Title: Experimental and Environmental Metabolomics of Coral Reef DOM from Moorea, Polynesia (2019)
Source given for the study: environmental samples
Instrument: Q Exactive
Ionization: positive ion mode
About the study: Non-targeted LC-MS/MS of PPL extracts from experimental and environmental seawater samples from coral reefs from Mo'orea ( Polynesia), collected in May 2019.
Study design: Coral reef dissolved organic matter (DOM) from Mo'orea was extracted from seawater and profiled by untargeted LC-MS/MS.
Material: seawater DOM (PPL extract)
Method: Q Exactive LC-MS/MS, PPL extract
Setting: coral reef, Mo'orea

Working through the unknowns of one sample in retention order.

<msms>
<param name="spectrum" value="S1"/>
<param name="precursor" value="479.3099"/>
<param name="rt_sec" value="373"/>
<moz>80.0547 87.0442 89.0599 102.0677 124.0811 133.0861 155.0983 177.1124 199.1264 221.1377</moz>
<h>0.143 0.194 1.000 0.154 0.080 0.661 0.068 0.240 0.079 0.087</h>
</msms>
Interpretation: Fragments with one fitting formula: 133.0861 C6H13O3+, 89.0599 C4H9O2+, 87.0442 C4H7O2+.

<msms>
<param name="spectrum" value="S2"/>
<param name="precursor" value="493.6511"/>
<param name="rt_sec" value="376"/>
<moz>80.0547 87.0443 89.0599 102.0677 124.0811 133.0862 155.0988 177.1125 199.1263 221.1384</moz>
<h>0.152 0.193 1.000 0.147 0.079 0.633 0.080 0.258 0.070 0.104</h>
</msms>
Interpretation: Fragments with one fitting formula: 133.0862 C6H13O3+, 89.0599 C4H9O2+, 87.0443 C4H7O2+.

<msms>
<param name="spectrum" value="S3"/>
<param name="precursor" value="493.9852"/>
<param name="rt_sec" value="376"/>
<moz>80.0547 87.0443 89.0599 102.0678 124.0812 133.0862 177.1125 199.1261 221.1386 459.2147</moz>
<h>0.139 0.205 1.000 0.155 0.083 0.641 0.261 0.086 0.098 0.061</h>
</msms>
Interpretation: Fragments with one fitting formula: 133.0862 C6H13O3+, 89.0599 C4H9O2+, 87.0443 C4H7O2+.

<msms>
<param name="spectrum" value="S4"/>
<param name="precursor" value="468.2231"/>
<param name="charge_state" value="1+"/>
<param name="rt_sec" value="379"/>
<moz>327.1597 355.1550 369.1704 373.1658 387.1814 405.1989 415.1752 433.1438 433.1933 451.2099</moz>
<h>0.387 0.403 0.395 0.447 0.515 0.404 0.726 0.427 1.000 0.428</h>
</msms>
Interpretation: The ion is C23H34NO9+.
Peak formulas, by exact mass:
  327.1597 = C20H23O4+ (C3H11NO5 lost)
  355.1550 = C21H23O5+ (C2H11NO4 lost)
  369.1704 = C22H25O5+ (CH9NO4 lost)
  373.1658 = C21H25O6+ (C2H9NO3 lost)
  387.1814 = C22H27O6+ (CH7NO3 lost)
  405.1989 = C18H31NO9+•
  415.1752 = C23H27O7+ (2 H2O + NH3 lost)

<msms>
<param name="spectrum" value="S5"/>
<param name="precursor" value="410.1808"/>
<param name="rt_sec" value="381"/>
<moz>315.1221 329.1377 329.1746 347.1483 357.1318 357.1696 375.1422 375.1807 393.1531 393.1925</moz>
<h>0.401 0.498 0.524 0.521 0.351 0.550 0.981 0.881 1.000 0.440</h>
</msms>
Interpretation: Likely formula C20H24O8 ([M+NH4]+, ion C20H28NO8+).

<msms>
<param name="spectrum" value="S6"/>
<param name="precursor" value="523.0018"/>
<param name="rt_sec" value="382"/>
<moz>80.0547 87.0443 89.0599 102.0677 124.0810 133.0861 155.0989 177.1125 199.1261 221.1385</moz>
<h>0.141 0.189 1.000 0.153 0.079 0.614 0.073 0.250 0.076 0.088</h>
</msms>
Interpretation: Fragments with one fitting formula: 133.0861 C6H13O3+, 89.0599 C4H9O2+, 87.0443 C4H7O2+.

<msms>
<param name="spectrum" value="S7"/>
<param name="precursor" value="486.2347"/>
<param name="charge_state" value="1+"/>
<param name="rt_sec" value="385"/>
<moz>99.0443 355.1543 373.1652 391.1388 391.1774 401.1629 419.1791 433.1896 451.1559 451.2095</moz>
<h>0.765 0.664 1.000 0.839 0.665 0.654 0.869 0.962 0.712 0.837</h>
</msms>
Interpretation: The ion is C23H36NO10+.

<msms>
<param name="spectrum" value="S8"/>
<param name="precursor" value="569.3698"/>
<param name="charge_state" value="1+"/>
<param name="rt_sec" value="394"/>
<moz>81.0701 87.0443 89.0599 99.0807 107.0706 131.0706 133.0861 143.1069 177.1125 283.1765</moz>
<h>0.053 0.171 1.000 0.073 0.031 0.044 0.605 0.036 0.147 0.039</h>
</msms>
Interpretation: Candidate ion formulas, none certain: C31H53O9+ (91% of fragment height). If C31H53O9+: fragments: 131.0706 C6H11O3+, 99.0807 C6H11O+, 87.0443 C4H7O2+, 81.0701 C6H9+.

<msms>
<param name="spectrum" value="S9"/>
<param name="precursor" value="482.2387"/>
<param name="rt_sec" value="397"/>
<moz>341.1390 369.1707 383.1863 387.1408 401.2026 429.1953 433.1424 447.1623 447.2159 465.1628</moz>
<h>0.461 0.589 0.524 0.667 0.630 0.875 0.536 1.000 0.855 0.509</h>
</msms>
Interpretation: Likely formula C24H32O9 ([M+NH4]+, ion C24H36NO9+).

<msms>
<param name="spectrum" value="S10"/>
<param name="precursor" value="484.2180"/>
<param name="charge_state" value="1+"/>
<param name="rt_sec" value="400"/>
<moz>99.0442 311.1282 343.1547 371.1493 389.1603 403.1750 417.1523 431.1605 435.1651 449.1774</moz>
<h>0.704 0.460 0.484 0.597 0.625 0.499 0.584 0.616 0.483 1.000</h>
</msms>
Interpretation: Likely formula C23H30O10 ([M+NH4]+, ion C23H34NO10+).
Peak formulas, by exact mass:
  99.0442 = C5H7O2+
  343.1547 = C20H23O5+ (C3H11NO5 lost)
  371.1493 = C21H23O6+ (C2H11NO4 lost)
  389.1603 = C21H25O7+ (C2H9NO3 lost)
  403.1750 = C22H27O7+ (CH7NO3 lost)
  435.1651 = C22H27O9+ (CH7NO lost)

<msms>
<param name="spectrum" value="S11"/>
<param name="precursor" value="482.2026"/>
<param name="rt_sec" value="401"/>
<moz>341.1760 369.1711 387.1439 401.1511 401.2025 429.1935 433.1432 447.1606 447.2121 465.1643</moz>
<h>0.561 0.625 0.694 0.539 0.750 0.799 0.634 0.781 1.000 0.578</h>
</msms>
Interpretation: Likely formula C23H28O10 ([M+NH4]+, ion C23H32NO10+).
Peak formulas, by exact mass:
  341.1760 = C21H25O4+ (C2H7NO6 lost)
  369.1711 = C22H25O5+ (CH7NO5 lost)
  387.1439 = C21H23O7+ (C2H9NO3 lost)

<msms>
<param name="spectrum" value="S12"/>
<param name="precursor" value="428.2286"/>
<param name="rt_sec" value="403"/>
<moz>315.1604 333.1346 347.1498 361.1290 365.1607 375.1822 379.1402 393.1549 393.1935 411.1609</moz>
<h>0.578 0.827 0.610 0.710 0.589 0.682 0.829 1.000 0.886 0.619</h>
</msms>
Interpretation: Likely formula C21H30O8 ([M+NH4]+, ion C21H34NO8+).

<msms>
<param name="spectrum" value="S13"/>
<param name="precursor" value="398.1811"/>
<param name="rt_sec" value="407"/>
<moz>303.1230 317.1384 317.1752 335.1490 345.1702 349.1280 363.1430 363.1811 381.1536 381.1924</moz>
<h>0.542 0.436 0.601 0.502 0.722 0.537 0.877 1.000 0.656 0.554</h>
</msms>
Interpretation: Likely formula C19H24O8 ([M+NH4]+, ion C19H28NO8+).
Peak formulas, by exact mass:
  303.1230 = C17H19O5+ (C2H9NO3 lost)
  317.1384 = C18H21O5+ (CH7NO3 lost)
  335.1490 = C18H23O6+ (CH5NO2 lost)
  349.1280 = C18H21O7+ (CH7NO lost)
  363.1430 = C19H23O7+ (H2O + NH3 lost)
  381.1536 = C19H25O8+ (NH3 lost)

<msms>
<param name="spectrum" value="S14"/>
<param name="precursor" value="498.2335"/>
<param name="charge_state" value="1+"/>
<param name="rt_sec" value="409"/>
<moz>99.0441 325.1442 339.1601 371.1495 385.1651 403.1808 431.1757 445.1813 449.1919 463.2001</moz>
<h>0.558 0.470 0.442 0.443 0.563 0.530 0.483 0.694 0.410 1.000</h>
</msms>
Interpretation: Likely formula C24H32O10 ([M+NH4]+, ion C24H36NO10+).

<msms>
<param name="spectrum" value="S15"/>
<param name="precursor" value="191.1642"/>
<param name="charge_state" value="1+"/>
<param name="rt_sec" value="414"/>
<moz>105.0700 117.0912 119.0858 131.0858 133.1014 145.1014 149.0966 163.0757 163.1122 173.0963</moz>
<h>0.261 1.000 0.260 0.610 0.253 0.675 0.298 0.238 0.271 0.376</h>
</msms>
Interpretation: Likely formula C10H22O3 ([M+H]+, ion C10H23O3+).

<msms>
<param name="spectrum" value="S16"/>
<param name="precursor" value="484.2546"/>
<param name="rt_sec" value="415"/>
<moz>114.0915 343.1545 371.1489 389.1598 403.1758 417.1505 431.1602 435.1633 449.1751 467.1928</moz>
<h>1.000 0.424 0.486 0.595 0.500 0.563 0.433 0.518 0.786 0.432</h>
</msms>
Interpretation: The ion is C24H38NO9+. A better scan would help confirm this.

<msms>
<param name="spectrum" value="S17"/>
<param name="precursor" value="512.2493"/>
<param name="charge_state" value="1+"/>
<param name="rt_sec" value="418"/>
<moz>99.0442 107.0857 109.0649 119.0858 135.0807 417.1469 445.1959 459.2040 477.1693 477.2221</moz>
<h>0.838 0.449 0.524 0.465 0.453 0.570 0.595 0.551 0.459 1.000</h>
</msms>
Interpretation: The ion is C25H38NO10+. A better scan would help confirm this.
Peak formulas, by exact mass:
  99.0442 = C5H7O2+
  107.0857 = C8H11+
  109.0649 = C7H9O+
  119.0858 = C9H11+
  135.0807 = C9H11O+
  445.1959 = C20H31NO10+•

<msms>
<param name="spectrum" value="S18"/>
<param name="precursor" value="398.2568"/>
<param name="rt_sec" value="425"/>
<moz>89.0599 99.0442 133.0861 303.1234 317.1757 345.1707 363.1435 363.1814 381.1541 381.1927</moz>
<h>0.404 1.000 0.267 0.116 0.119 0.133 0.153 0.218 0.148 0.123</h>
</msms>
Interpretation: Fragments with one fitting formula: 133.0861 C6H13O3+, 99.0442 C5H7O2+, 89.0599 C4H9O2+.

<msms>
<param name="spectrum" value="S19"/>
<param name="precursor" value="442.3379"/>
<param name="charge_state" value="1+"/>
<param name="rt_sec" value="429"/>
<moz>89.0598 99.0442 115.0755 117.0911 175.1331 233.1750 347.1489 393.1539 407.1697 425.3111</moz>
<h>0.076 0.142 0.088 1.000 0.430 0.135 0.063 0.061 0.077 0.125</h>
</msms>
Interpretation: Likely PPG (7), CC(O)COC(C)COC(C)COC(C)COC(C)COC(C)COC(C)CO (C21H44O8, [M+NH4]+). Likely class: Organooxygen compounds.
Possible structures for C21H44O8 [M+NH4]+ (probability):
  PPG (7), CC(O)COC(C)COC(C)COC(C)COC(C)COC(C)COC(C)CO 0.71
  CC(O)COCC(C)OCC(C)OCC(C)OCC(C)OCC(C)OCC(C)O 0.04
  none of these 0.25
Peak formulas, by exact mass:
  89.0598 = C4H9O2+ from *COC(C)CO
  99.0442 = C5H7O2+
  115.0755 = C6H11O2+
  117.0911 = C6H13O2+
  175.1331 = C9H19O3+
  233.1750 = C12H25O4+
  425.3111 = C21H45O8+ (NH3 lost)

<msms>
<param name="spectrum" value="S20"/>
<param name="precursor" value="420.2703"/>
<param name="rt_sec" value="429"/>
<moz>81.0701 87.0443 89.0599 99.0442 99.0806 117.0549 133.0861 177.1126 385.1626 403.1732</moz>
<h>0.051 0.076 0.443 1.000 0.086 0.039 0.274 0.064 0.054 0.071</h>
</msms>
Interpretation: Fragments with one fitting formula: 133.0861 C6H13O3+, 99.0806 C6H11O+, 99.0442 C5H7O2+, 89.0599 C4H9O2+, 87.0443 C4H7O2+, 81.0701 C6H9+.

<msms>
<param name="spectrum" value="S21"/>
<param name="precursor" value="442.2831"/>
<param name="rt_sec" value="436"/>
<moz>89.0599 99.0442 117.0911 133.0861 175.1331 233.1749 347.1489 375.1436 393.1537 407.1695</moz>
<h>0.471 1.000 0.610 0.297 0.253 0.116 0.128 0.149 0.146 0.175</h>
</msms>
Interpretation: Fragments with one fitting formula: 133.0861 C6H13O3+, 117.0911 C6H13O2+, 99.0442 C5H7O2+, 89.0599 C4H9O2+.

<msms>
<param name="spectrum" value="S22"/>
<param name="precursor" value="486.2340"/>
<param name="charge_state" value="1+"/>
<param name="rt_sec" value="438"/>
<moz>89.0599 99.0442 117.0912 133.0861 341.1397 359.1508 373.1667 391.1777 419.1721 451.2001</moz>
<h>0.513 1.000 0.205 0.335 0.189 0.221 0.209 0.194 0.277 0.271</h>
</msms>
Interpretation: Likely formula C23H32O10 ([M+NH4]+, ion C23H36NO10+).
Peak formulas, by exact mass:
  89.0599 = C4H9O2+
  99.0442 = C5H7O2+
  117.0912 = C6H13O2+
  133.0861 = C6H13O3+
  341.1397 = C20H21O5+ (C3H15NO5 lost)
  419.1721 = C22H27O8+ (CH9NO2 lost)

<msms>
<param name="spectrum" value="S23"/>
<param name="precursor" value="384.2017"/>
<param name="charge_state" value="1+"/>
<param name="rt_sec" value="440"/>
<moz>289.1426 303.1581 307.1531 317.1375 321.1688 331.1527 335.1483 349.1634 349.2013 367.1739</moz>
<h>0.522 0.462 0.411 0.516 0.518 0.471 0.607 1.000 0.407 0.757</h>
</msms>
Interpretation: The ion is C19H30NO7+.

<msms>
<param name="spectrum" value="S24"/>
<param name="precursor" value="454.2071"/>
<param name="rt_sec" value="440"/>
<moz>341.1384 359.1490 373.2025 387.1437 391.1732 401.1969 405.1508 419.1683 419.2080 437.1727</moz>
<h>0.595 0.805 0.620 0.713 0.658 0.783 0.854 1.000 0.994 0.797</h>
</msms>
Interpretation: Likely formula C22H28O9 ([M+NH4]+, ion C22H32NO9+).
Peak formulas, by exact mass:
  341.1384 = C20H21O5+ (C2H11NO4 lost)
  359.1490 = C20H23O6+ (C2H9NO3 lost)
  387.1437 = C21H23O7+ (CH9NO2 lost)

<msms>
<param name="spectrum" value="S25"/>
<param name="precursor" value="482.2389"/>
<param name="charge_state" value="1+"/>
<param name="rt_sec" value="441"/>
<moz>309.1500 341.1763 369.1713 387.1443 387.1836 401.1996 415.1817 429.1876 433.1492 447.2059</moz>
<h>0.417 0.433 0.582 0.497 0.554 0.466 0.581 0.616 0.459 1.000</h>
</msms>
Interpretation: The ion is C24H36NO9+.

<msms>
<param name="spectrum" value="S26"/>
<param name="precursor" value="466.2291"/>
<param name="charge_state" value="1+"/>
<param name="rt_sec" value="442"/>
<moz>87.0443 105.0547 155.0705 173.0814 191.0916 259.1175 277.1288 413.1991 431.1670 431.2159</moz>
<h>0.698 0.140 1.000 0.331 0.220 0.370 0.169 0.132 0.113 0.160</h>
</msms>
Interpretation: Tentatively CC(O)CC(=O)OC(C)CC(=O)OC(C)CC(=O)OC(C)CC(=O)OC(C)CC(=O)O (C20H32O11, [M+NH4]+).
Possible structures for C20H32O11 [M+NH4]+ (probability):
  CC(O)CC(=O)OC(C)CC(=O)OC(C)CC(=O)OC(C)CC(=O)OC(C)CC(=O)O 0.69
  none of these 0.31
Peak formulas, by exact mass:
  87.0443 = C4H7O2+
  105.0547 = C4H9O3+
  155.0705 = C8H11O3+
  173.0814 = C8H13O4+
  191.0916 = C8H15O5+
  259.1175 = C12H19O6+
  277.1288 = C12H21O7+ (C8H15NO4 lost)
  431.2159 = C20H33NO9+•

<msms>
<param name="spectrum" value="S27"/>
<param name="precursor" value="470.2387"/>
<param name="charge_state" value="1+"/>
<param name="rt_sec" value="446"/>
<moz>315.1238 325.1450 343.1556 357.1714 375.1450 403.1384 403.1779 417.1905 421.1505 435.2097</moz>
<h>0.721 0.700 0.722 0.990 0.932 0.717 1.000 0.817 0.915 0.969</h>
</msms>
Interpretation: The ion is C23H36NO9+.

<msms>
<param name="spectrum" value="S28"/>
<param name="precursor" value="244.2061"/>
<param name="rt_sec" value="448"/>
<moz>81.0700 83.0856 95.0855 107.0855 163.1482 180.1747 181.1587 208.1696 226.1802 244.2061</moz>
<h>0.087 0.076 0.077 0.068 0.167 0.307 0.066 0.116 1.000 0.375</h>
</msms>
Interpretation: The ion is C17H26N+. A better scan would help confirm this. Some main peaks are unassigned, so the spectrum may be mixed.

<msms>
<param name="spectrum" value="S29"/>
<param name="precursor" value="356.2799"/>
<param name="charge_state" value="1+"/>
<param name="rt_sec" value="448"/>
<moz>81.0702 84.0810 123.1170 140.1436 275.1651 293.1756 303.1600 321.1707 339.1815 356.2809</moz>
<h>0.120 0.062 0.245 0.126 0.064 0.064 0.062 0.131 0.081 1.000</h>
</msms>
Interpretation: The ion is C20H38NO4+. A better scan would help confirm this.

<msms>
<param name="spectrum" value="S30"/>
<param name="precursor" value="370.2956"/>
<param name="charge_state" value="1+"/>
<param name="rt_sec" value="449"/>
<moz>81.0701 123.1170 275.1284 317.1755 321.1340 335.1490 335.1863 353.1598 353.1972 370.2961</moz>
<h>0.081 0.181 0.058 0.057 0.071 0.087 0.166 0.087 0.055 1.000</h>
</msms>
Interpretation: The ion is C21H40NO4+. A better scan would help confirm this.

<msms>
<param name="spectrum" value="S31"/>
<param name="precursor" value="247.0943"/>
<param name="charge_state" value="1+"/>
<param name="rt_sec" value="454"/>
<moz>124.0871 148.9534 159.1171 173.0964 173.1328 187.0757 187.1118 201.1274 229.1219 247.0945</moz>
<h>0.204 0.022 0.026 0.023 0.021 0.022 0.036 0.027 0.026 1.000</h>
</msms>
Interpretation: Likely formula C12H16O4 ([M+Na]+, ion C12H16NaO4+).

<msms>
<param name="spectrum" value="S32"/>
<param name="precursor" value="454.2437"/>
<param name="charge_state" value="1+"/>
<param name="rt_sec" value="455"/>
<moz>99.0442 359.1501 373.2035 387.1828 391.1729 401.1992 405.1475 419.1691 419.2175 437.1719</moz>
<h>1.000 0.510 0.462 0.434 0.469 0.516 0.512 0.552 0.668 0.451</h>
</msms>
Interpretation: Likely formula C23H32O8 ([M+NH4]+, ion C23H36NO8+).

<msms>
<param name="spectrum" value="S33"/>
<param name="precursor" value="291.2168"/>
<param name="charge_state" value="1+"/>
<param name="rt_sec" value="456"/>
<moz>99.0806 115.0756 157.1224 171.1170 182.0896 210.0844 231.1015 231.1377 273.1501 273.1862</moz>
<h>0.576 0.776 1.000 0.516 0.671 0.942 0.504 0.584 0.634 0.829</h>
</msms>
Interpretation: Best ion formula, uncertain: C15H31O5+. A better scan would help confirm this.

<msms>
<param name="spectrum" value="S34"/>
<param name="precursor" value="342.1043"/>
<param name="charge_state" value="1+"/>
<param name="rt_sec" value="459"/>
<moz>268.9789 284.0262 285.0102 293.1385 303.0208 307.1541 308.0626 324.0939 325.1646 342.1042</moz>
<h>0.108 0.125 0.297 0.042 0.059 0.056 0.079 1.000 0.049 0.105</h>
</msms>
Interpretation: Mass differences fit H2O to 324.0939.
